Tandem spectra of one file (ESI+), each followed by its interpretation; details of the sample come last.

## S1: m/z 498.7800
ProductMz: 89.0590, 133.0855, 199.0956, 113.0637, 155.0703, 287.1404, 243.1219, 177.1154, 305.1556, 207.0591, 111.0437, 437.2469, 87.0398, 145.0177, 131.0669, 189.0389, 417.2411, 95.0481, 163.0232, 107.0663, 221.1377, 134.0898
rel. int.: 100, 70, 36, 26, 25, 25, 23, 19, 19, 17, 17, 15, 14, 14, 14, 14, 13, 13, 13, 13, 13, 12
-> Low-mass fragments fit 155.0703 C8H11O3+, 89.0590 C4H9O2+. tR 2.6 min.

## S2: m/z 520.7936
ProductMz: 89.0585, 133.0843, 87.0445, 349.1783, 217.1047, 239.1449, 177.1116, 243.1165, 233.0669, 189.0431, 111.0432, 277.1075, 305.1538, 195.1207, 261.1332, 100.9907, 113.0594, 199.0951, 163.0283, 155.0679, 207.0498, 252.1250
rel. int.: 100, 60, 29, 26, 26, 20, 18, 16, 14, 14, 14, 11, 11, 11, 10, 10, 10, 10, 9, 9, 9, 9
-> Low-mass fragments fit 89.0585 C4H9O2+, 87.0445 C4H7O2+. tR 2.7 min.

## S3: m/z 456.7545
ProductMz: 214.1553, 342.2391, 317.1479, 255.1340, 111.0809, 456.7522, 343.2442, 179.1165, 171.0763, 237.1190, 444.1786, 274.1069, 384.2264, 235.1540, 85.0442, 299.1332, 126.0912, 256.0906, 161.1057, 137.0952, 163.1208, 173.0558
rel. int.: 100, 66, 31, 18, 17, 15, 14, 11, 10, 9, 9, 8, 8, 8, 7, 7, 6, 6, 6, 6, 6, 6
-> Low-mass fragments fit 126.0912 C7H12NO+, 111.0809 C7H11O+. tR 3.0 min.

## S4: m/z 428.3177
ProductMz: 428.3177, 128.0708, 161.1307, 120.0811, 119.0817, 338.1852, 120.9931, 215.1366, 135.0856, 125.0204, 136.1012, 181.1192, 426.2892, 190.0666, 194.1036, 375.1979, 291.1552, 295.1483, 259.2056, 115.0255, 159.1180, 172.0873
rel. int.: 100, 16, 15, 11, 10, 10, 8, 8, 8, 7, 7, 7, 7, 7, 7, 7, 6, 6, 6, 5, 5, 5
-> Low-mass fragments fit 128.0708 C6H10NO2+, 120.0811 C8H10N+. tR 3.0 min.

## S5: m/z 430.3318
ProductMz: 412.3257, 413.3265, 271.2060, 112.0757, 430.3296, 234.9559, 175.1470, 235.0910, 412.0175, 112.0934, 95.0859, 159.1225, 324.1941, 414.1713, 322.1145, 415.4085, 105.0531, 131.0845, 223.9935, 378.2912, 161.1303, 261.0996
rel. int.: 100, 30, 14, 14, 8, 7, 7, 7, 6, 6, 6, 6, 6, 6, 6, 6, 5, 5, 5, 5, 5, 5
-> Tentative composition C27H44NO3+. tR 3.2 min.

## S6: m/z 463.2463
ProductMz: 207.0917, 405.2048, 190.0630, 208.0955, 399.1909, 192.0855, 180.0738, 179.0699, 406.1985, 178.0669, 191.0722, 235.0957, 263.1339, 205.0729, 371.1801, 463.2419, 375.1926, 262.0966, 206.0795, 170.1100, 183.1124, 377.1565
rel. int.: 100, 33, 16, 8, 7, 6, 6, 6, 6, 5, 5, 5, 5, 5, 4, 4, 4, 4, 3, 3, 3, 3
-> Candidate ion formulas, none certain: C21H39N2O7S+ 0.11. tR 3.2 min.

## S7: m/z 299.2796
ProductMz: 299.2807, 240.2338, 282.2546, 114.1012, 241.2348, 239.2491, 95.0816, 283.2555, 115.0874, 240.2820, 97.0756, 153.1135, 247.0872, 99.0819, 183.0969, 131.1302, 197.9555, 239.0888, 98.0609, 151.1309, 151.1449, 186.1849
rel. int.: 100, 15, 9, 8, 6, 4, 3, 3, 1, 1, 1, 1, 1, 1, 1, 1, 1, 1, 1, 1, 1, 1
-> Low-mass fragments fit 114.1012 C5H12N3+, 97.0756 C5H9N2+. tR 3.3 min.

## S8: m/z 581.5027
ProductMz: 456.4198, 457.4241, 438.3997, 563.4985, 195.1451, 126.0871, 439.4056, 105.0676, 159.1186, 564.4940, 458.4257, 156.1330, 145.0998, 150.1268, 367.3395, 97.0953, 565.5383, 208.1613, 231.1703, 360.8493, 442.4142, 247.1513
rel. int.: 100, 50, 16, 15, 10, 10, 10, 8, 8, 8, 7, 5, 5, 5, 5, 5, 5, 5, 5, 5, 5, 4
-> Low-mass fragments fit 150.1268 C10H16N+, 145.0998 C11H13+. tR 7.0 min.

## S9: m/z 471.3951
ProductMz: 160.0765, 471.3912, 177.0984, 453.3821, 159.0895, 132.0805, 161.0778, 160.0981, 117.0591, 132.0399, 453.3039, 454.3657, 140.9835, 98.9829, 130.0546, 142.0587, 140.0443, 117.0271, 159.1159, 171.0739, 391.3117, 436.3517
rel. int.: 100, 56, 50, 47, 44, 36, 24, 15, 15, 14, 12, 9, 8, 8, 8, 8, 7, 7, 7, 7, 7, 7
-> Ion formula C30H51N2O2+; adduct and structure open. tR 8.3 min.

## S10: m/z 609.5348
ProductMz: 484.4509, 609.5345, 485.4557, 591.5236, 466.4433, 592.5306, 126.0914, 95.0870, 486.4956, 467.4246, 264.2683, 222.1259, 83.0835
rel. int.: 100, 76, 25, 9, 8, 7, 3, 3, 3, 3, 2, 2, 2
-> Candidate ion formulas, none certain: C40H69N2O2+ 0.80. The first would be C40H68N2O2 as [M+H]+. If C40H69N2O2+: main product ions: 591.5236 C40H67N2O+, 484.4509 C33H58NO+. tR 9.1 min.

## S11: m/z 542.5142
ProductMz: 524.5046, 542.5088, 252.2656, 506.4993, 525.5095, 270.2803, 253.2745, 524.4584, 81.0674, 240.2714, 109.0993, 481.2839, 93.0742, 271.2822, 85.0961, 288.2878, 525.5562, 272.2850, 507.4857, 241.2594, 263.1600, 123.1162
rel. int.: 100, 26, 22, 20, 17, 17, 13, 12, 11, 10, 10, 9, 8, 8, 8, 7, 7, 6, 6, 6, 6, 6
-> Ion C33H68NO4+, likely [M+H]+ of C33H67NO4; structure open. (p = 0.98). tR 9.1 min.
Assigned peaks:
  123.1162 C9H15+
  288.2878 C17H38NO2+
  524.5046 C33H66NO3+ (H2O lost)
  542.5088 precursor

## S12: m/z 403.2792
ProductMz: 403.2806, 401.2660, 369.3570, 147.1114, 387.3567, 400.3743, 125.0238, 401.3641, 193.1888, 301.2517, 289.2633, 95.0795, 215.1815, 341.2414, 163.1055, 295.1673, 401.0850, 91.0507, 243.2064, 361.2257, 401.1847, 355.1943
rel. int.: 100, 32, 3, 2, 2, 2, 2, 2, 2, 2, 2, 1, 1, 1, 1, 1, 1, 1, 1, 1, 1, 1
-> Low-mass fragments fit 147.1114 C6H15N2O2+, 125.0238 C6H5O3+. tR 9.3 min.

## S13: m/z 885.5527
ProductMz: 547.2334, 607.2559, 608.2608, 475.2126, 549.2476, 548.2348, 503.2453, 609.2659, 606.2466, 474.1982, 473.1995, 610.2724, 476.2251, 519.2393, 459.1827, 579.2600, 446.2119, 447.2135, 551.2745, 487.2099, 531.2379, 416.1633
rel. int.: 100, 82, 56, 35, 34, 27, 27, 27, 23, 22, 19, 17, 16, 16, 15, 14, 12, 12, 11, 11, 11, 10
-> Tentative composition C55H73N4O6+. Likely class: Tetrapyrroles and derivatives. (p = 0.84). tR 9.3 min.
Candidates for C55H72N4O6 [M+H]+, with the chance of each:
  0.37 Pheophytin-b, C=Cc1c(C)c2cc3nc(c4c5[nH]c(cc6nc(cc1[nH]2)C(C=O)=C6CC)c(C)c5C(=O)C4C(=O)OC)C(CCC(=O)OCC=C(C)CCCC(C)CCCC(C)CCCC(C)C)C3C
  0.09 C=CC1=C(C)c2cc3[nH]c(c4c5nc(cc6[nH]c(cc1n2)c(C=O)c6CC)C(C)=C5C(=O)C4C(=O)OC)C(CCC(=O)OCC=C(C)CCCC(C)CCCC(C)CCCC(C)C)C3C
  0.03 C=Cc1c(C=O)c2cc3nc(c4c5[nH]c(cc6nc(cc1[nH]2)C(C)=C6CC)c(C)c5C(=O)C4C(=O)OC)C(CCC(=O)OCC=C(C)CCCC(C)CCCC(C)CCCC(C)C)C3C
  0.51 other
Assigned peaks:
  416.1633 C29H22NO2+
  446.2119 C31H28NO2+
  473.1995 C35H25N2+
  474.1982 C27H28N3O5+
  476.2251 C35H28N2+•
  503.2453 C32H31N4O2+
  519.2393 C32H31N4O3+
  531.2379 C33H31N4O3+
  547.2334 C33H31N4O4+
  549.2476 C33H33N4O4+
  551.2745 C36H39O5+
  579.2600 C34H35N4O5+
  606.2466 C35H34N4O6+•
  607.2559 C35H35N4O6+
  608.2608 C35H36N4O6+•

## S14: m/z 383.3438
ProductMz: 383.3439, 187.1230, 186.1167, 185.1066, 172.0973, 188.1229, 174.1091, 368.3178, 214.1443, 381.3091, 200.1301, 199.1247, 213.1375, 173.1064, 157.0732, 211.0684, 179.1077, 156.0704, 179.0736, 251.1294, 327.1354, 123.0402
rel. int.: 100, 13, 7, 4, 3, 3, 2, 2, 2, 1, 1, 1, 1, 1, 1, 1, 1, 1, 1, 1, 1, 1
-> Low-mass fragments fit 173.1064 C11H13N2+. tR 9.4 min.

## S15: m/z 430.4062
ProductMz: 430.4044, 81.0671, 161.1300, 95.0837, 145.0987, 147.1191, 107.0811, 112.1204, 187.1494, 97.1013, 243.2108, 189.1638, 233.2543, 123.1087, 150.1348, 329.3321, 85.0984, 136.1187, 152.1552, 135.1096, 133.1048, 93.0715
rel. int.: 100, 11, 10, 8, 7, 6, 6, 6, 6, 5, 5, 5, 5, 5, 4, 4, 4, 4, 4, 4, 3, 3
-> Low-mass fragments fit 107.0811 C3H11N2O2+, 97.1013 C7H13+. tR 9.5 min.

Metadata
Organism: Homo sapiens
Instrument: maXis
Sample: clinical group: healthy; extract: methanol-water (1:1); material: feces; method: reverse phase C18, ESI positive, maXis II
Project: twin study
Accession: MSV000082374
